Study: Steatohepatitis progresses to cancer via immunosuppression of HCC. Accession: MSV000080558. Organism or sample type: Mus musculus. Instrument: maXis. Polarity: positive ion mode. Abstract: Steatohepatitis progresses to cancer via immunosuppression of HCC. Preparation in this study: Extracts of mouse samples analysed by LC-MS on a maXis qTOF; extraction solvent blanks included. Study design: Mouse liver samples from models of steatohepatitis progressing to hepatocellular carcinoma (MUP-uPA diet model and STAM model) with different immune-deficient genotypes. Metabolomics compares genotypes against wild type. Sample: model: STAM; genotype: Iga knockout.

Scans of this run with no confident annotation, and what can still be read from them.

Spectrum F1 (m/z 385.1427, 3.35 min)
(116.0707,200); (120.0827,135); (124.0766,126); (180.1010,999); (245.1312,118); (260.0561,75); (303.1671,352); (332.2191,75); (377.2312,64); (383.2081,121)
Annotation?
Tentative composition C17H25N2O6S+. A better scan would help confirm this.
Assigned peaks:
116.0707 = C5H10NO2+
180.1010 = C10H14NO2+
245.1312 = C11H21N2O2S+

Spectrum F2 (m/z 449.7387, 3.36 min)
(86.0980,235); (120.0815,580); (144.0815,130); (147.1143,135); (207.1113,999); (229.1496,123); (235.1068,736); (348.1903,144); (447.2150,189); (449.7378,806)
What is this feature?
By mass alone: 144.0815 C10H10N+, 120.0815 C8H10N+. Often a marker: 120.0815 (phenylalanine immonium); isomers are possible. No formula scored well. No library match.

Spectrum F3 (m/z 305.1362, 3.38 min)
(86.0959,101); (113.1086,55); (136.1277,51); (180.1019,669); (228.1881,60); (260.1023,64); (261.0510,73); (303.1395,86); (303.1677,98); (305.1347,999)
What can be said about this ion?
By mass alone: 86.0959 C5H12N+. Often a marker: 86.0959 (leucine or isoleucine immonium); isomers are possible. No formula scored well. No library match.

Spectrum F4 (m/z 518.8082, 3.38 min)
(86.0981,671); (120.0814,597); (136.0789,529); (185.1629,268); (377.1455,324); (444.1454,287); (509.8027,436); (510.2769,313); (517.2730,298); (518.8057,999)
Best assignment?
By mass alone: 120.0814 C8H10N+. Often a marker: 120.0814 (phenylalanine immonium); isomers are possible. No formula scored well. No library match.

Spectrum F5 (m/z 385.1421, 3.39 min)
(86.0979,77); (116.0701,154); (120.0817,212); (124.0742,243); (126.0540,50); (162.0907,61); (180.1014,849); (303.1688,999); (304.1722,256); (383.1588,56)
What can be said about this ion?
Tentative composition C17H25N2O6S+. A better scan would help confirm this.
Assigned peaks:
116.0701 = C5H10NO2+
126.0540 = C6H8NO2+
162.0907 = C10H12NO+
180.1014 = C10H14NO2+
303.1688 = C17H23N2O3+ (H2O3S lost)

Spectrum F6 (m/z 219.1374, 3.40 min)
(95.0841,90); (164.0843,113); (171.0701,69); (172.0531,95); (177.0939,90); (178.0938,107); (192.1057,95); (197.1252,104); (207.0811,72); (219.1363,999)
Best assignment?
Tentative composition C14H19O2+.

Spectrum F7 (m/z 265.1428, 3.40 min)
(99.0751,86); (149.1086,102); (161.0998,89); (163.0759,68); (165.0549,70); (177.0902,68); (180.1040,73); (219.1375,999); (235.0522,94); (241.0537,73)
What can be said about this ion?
Likely formula C15H20O4 ([M+H]+, ion C15H21O4+).
Assigned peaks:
163.0759 = C10H11O2+
165.0549 = C9H9O3+
177.0902 = C11H13O2+ (C4H8O2 lost)
219.1375 = C14H19O2+ (CH2O2 lost)

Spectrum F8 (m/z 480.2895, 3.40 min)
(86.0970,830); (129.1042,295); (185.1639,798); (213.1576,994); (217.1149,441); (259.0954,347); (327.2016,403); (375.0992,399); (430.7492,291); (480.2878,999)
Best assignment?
By mass alone: 86.0970 C5H12N+. Often a marker: 86.0970 (leucine or isoleucine immonium); isomers are possible. No formula scored well. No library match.

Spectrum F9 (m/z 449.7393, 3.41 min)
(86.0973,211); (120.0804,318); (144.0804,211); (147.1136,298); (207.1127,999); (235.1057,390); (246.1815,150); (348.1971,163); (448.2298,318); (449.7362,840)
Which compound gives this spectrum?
By mass alone: 144.0804 C10H10N+, 120.0804 C8H10N+, 86.0973 C5H12N+. Often a marker: 120.0804 (phenylalanine immonium), 86.0973 (leucine or isoleucine immonium); isomers are possible. No formula scored well. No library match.

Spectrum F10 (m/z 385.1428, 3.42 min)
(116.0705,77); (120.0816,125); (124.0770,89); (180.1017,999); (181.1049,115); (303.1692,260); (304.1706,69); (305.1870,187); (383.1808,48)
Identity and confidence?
Tentative composition C17H25N2O6S+. A better scan would help confirm this.
Assigned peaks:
116.0705 = C5H10NO2+
120.0816 = C8H10N+
180.1017 = C10H14NO2+
303.1692 = C17H23N2O3+ (H2O3S lost)
305.1870 = C17H25N2O3+ (SO3 lost)

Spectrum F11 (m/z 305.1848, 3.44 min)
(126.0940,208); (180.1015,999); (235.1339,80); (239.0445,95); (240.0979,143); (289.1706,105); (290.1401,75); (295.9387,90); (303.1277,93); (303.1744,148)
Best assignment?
Tentative composition C17H25N2O3+. A better scan would help confirm this.
Assigned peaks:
180.1015 = C10H14NO2+
235.1339 = C14H19O3+ (C3H6N2 lost)

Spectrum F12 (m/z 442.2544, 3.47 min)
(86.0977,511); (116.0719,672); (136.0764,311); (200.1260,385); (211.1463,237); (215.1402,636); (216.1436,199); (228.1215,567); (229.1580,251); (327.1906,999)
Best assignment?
By mass alone: 136.0764 C8H10NO+. Often a marker: 136.0764 (tyrosine immonium); isomers are possible. No formula scored well. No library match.

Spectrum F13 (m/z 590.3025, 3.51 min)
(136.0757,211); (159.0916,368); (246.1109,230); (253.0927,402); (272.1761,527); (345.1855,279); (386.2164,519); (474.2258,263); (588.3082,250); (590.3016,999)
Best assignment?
By mass alone: 159.0916 C10H11N2+. Often a marker: 159.0916 (tryptophan immonium); isomers are possible. No formula scored well. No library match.

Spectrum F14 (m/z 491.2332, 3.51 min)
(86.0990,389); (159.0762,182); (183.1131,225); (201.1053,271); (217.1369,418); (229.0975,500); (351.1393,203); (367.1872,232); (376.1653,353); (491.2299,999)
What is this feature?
Tentative composition C24H35N4O5S+. A better scan would help confirm this.
Assigned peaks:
159.0762 = C6H11N2O3+
183.1131 = C9H15N2O2+
201.1053 = C9H17N2OS+
217.1369 = C10H21N2OS+
351.1393 = C22H23O2S+
367.1872 = C21H25N3O3+•
376.1653 = C22H22N3O3+
491.2299 = C24H35N4O5S+ precursor
Structure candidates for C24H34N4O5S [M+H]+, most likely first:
0.08 CSCCC(N)C(=O)N1CCCC1C(=O)NC(Cc1ccccc1)C(=O)N1CCCC1C(=O)O (in silico)
0.03 CSCCC(NC(=O)C1CCCN1)C(=O)NC(Cc1ccccc1)C(=O)N1CCCC1C(=O)O (in silico)
0.89 something else

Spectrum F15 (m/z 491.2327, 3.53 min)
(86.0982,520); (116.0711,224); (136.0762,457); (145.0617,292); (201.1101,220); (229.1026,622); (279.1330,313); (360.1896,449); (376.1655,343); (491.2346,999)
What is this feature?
Tentative composition C24H35N4O5S+. A better scan would help confirm this.
Assigned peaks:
116.0711 = C5H10NO2+
136.0762 = C8H10NO+
279.1330 = C14H19N2O4+
360.1896 = C19H26N3O4+
376.1655 = C22H22N3O3+
491.2346 = C24H35N4O5S+ precursor
Structure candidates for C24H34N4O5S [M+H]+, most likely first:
0.08 CSCCC(N)C(=O)N1CCCC1C(=O)NC(Cc1ccccc1)C(=O)N1CCCC1C(=O)O (in silico)
0.03 CSCCC(NC(=O)C1CCCN1)C(=O)NC(Cc1ccccc1)C(=O)N1CCCC1C(=O)O (in silico)
0.89 something else

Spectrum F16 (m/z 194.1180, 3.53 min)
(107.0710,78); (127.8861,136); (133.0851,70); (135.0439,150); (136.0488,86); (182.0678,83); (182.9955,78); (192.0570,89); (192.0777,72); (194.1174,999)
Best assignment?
Tentative composition C11H16NO2+. A better scan would help confirm this.

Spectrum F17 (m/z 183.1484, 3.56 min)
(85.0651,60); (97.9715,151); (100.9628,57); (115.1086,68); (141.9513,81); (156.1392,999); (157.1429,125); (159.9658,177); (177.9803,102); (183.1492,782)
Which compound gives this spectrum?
Ion formula C10H19N2O+; adduct and structure open. A better scan would help confirm this.

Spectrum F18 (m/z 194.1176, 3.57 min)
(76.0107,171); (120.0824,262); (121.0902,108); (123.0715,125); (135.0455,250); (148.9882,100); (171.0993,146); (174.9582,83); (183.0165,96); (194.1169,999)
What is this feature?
Tentative composition C11H16NO2+. A better scan would help confirm this.

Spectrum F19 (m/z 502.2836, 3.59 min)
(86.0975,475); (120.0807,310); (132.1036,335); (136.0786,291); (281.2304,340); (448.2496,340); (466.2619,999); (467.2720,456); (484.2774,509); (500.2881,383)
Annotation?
[M+H]+ of C25H43NO7S; a weak lead is CC(CC(=O)NCCS(=O)(=O)O)C1CCC2C3C(O)CC4CC(O)CCC4(C)C3CC(O)C12C or something close to it.

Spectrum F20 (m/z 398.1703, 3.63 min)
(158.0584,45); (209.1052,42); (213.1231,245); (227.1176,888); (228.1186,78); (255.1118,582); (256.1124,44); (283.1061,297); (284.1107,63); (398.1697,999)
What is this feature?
Likely formula C21H23N3O5 ([M+H]+, ion C21H24N3O5+).
Assigned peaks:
213.1231 = C10H17N2O3+
227.1176 = C14H15N2O+
255.1118 = C15H15N2O2+
283.1061 = C16H15N2O3+
398.1697 = C21H24N3O5+ precursor
Structure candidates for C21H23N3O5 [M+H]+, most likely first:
0.21 O=C(Cc1c[nH]c2ccccc12)C(=O)N1CCCC1C(=O)N1CCCC1C(=O)O (in silico)
0.79 something else

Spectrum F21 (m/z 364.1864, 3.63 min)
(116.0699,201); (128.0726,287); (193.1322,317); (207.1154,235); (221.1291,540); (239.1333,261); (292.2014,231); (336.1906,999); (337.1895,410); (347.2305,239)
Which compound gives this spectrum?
Neutral losses: CO to 336.1906. By mass alone: 116.0699 C5H10NO2+. No formula scored well. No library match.

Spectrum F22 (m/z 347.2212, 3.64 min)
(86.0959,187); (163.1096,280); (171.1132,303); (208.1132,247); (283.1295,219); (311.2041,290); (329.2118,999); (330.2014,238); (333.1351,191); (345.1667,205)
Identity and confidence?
Neutral losses: H2O to 329.2118. By mass alone: 86.0959 C5H12N+. Often a marker: 86.0959 (leucine or isoleucine immonium); isomers are possible. No formula scored well. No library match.

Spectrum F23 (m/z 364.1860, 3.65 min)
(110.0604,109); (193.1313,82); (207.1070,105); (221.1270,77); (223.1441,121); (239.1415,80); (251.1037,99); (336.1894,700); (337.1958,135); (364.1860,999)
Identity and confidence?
Tentative composition C18H26N3O5+. A better scan would help confirm this.
Assigned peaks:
110.0604 = C6H8NO+
221.1270 = C12H17N2O2+
223.1441 = C12H19N2O2+
251.1037 = C12H15N2O4+
336.1894 = C17H26N3O4+ (CO lost)
364.1860 = C18H26N3O5+ precursor

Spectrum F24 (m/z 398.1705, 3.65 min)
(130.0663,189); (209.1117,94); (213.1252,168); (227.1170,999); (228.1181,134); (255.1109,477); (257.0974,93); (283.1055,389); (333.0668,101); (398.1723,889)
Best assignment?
Tentative composition C21H24N3O5+. A better scan would help confirm this.
Assigned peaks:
209.1117 = C7H17N2O5+
213.1252 = C13H15N3+•
227.1170 = C14H15N2O+
255.1109 = C15H15N2O2+
283.1055 = C16H15N2O3+
398.1723 = C21H24N3O5+ precursor

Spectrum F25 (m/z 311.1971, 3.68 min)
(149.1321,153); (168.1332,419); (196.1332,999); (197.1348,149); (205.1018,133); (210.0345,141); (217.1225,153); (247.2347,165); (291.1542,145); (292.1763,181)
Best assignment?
Tentative composition C16H27N2O4+. A better scan would help confirm this. Much of the strong signal is not assigned to this ion.

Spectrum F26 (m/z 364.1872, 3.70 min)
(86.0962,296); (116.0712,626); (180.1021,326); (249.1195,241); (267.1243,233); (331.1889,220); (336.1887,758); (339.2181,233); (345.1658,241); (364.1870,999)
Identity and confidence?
Tentative composition C18H26N3O5+. A better scan would help confirm this.

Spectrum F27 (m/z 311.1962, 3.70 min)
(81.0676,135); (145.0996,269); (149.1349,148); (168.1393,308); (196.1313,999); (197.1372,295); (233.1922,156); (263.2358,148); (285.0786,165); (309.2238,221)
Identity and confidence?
Tentative composition C16H27N2O4+. A better scan would help confirm this. Much of the strong signal is not assigned to this ion.

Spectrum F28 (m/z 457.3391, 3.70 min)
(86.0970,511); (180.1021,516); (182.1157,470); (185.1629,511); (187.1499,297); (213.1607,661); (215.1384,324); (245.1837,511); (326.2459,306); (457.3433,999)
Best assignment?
By mass alone: 86.0970 C5H12N+. Often a marker: 86.0970 (leucine or isoleucine immonium); isomers are possible. No formula scored well. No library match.

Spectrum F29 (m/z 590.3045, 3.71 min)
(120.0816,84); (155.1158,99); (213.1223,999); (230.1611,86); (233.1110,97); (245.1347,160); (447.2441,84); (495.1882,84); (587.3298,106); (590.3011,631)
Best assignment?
By mass alone: 120.0816 C8H10N+. No formula scored well. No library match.

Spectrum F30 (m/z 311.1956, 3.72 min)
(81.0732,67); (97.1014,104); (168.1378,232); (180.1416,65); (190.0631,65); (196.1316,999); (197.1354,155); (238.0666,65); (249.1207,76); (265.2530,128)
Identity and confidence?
Likely formula C16H26N2O4 ([M+H]+, ion C16H27N2O4+).
